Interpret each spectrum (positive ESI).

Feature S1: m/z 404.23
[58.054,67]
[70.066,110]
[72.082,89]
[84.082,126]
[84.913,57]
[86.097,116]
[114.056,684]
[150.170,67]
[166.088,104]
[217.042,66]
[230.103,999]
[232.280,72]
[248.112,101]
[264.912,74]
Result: Small ions: 86.097 C5H12N+, 84.082 C5H10N+, 72.082 C4H10N+, 70.066 C4H8N+. Retention time: 20.1 min.

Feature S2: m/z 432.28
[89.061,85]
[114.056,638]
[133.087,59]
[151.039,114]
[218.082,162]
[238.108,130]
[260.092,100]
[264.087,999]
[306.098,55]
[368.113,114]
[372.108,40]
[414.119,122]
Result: Small ions: 89.061 C4H9O2+. Retention time: 20.1 min.

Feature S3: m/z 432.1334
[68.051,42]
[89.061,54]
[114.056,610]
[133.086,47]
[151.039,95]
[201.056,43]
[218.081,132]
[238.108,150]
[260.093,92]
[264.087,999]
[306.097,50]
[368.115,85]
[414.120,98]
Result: Small ions: 89.061 C4H9O2+. Retention time: 20.1 min.

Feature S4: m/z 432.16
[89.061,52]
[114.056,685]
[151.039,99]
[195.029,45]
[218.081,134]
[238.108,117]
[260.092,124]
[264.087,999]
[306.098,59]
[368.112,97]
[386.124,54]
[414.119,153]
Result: Small ions: 89.061 C4H9O2+. Retention time: 20.2 min.

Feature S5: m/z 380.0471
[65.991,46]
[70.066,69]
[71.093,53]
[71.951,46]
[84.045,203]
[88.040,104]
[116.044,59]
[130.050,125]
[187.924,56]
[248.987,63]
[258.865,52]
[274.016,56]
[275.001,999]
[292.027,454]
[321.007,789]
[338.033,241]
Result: Small ions: 88.040 C3H6NO2+, 84.045 C4H6NO+, 70.066 C4H8N+. Often a marker: 84.045 (glutamate or glutamine fragment); isomers are possible. Retention time: 20.2 min.

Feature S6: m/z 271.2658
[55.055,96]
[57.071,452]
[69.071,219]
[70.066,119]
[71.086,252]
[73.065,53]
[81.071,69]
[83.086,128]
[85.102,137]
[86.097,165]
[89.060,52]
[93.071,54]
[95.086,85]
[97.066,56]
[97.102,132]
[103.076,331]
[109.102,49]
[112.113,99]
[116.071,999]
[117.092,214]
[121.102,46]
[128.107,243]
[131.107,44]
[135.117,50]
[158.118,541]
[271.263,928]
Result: Small ions: 97.102 C7H13+, 85.102 C6H13+, 71.086 C5H11+, 69.071 C5H9+, 57.071 C4H9+. Retention time: 20.2 min.

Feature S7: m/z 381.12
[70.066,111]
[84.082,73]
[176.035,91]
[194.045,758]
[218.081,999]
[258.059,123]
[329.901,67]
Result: Small ions: 84.082 C5H10N+, 70.066 C4H8N+. Retention time: 20.3 min.

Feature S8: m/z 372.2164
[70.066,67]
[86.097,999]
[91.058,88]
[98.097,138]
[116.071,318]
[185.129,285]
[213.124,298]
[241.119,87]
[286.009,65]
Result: Small ions: 116.071 C5H10NO2+, 98.097 C6H12N+, 86.097 C5H12N+, 70.066 C4H8N+. Often a marker: 86.097 (leucine or isoleucine immonium); isomers are possible. Retention time: 20.3 min.

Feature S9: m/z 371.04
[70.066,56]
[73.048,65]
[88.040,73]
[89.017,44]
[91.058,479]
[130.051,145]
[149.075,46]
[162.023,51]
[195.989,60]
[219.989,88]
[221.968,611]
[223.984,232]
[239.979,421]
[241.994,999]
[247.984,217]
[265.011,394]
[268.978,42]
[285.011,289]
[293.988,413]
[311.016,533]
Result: Small ions: 88.040 C3H6NO2+, 70.066 C4H8N+. Retention time: 20.3 min.

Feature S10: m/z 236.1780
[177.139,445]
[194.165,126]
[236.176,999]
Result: Unassigned. Retention time: 20.3 min.

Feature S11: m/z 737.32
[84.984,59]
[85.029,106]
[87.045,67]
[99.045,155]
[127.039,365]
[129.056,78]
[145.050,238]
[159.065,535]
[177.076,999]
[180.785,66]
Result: Small ions: 87.045 C4H7O2+, 85.029 C4H5O2+. Retention time: 20.4 min.

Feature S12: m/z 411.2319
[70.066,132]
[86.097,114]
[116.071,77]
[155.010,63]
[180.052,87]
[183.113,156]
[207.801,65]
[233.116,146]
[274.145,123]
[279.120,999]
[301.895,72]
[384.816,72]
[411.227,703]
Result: Small ions: 116.071 C5H10NO2+, 86.097 C5H12N+, 70.066 C4H8N+. Retention time: 20.5 min.

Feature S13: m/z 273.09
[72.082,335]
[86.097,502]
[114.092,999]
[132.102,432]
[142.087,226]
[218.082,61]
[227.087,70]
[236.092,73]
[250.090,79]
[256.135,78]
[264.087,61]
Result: Small ions: 86.097 C5H12N+, 72.082 C4H10N+. Often a marker: 86.097 (leucine or isoleucine immonium); isomers are possible. Retention time: 20.5 min.

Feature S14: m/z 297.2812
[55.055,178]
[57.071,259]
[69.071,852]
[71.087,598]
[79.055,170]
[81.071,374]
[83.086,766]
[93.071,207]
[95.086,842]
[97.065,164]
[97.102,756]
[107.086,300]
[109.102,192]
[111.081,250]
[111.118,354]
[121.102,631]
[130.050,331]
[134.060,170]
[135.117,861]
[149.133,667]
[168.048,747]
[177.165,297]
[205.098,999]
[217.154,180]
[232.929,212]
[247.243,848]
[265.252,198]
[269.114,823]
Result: Small ions: 97.102 C7H13+, 95.086 C7H11+, 83.086 C6H11+, 71.087 C5H11+, 69.071 C5H9+. Retention time: 20.6 min.

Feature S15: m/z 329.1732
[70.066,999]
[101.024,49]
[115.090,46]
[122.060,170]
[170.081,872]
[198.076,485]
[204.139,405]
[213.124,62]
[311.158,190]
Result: Small ions: 70.066 C4H8N+. Often a marker: 70.066 (proline immonium); isomers are possible. Retention time: 20.6 min.

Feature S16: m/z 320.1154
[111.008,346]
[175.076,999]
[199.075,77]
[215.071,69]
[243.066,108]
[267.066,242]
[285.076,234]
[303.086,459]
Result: Not annotated. Retention time: 20.6 min.

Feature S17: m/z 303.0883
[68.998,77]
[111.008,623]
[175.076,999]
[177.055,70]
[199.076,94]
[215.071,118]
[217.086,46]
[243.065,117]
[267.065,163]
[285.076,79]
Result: Unassigned. Retention time: 20.6 min.

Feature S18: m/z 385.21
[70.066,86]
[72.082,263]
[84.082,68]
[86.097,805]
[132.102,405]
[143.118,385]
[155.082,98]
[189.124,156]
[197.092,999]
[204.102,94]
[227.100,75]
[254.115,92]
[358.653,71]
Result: Small ions: 86.097 C5H12N+, 84.082 C5H10N+, 72.082 C4H10N+, 70.066 C4H8N+. Often a marker: 86.097 (leucine or isoleucine immonium); isomers are possible. Retention time: 20.7 min.

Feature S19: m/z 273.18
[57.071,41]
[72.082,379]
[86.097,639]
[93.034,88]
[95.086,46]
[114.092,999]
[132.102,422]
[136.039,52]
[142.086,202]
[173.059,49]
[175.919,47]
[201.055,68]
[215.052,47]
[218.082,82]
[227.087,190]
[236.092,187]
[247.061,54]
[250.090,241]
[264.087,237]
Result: Small ions: 86.097 C5H12N+, 72.082 C4H10N+. Often a marker: 86.097 (leucine or isoleucine immonium); isomers are possible. Retention time: 20.7 min.

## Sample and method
Source: Streptomyces coelicolor
Acquired on: Diones UltiMate 3000
Preparation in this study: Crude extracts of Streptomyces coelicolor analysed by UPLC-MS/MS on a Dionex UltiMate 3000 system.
Study: Streptomyces data August 2019
